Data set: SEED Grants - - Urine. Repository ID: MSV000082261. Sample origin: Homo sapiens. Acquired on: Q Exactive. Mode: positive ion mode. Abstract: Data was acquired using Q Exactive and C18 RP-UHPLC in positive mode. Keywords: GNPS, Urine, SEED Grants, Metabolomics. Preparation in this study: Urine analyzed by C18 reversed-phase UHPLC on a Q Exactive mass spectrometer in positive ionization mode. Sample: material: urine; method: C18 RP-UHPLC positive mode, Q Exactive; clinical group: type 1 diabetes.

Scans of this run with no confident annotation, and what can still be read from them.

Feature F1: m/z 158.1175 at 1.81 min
158.117	9999 = C8H16NO2+ precursor
114.066	6640
83.049	5336 = C5H7O+
97.065	4287 = C6H9O+
112.076	3217 = C6H10NO+
135.007	3105
98.060	2802 = C5H8NO+
55.055	2676 = C4H7+
69.070	2342 = C5H9+
70.065	1921 = C4H8N+
Call: The ion is C8H16NO2+. Estimated probability 0.94.

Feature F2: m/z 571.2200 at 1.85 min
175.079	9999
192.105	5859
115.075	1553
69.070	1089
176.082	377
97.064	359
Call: Fragments with one fitting formula: 115.075 C6H11O2+, 69.070 C5H9+.

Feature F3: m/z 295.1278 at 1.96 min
120.081	9999 = C8H10N+
136.076	8905 = C8H10NO+
166.086	6479 = C9H12NO2+
102.055	4628 = C4H8NO2+
128.070	3740 = C6H10NO2+
70.029	3232 = C3H4NO+
217.107	3095 = C10H17O5+
249.123	2866 = C13H17N2O3+
88.039	2780 = C3H6NO2+
130.086	2707 = C6H12NO2+
Call: C14H19N2O5+; most likely C14H18N2O5 as [M+H]+. No structure assigned. Class: Carboxylic acids and derivatives. Estimated probability 0.84.

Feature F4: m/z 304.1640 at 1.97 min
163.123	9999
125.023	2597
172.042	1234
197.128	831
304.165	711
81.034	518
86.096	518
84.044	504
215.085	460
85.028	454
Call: Fragments with one fitting formula: 163.123 C10H15N2+, 125.023 C6H5O3+, 86.096 C5H12N+, 84.044 C4H6NO+, 81.034 C5H5O+.

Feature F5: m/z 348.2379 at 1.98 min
123.117	9999 = C9H15+
348.238	6830 = C17H34NO6+ precursor
61.040	5678
85.028	2529 = C4H5O2+
109.101	1201 = C8H13+
169.122	965 = C10H17O2+
60.081	889 = C3H10N+
151.112	724 = C10H15O+
81.070	609 = C6H9+
114.066	529
Call: Tentative composition C17H34NO6+. This ion alone may not settle the call. Estimated probability 0.74.

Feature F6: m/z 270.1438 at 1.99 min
165.102	9999 = C9H13N2O+
182.129	4646 = C9H16N3O+
84.081	4262 = C5H10N+
61.040	2580
162.091	1853 = C10H12NO+
181.079	1770
211.107	1521 = C10H15N2O3+
168.102	1468 = C9H14NO2+
224.139	1462 = C11H18N3O2+
224.091	1343 = C11H14NO4+
Call: Tentative composition C12H20N3O4+. Estimated probability 0.56.

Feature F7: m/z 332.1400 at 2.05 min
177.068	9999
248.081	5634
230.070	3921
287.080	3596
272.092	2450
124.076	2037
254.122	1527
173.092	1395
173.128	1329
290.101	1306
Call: Fragments with one fitting formula: 173.128 C8H17N2O2+, 173.092 C7H13N2O3+, 124.076 C7H10NO+.

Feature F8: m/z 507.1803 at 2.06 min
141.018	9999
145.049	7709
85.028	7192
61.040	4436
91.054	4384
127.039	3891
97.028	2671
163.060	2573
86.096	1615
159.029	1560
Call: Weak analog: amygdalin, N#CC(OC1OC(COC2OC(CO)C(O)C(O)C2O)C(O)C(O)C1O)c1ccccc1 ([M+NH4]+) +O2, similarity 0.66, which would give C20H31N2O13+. Formula candidates: C20H31N2O13+ 0.44. Fragments with one fitting formula: 163.060 C6H11O5+, 145.049 C6H9O4+, 141.018 C6H5O4+, 127.039 C6H7O3+, 97.028 C5H5O2+, 91.054 C7H7+, 86.096 C5H12N+, 85.028 C4H5O2+.
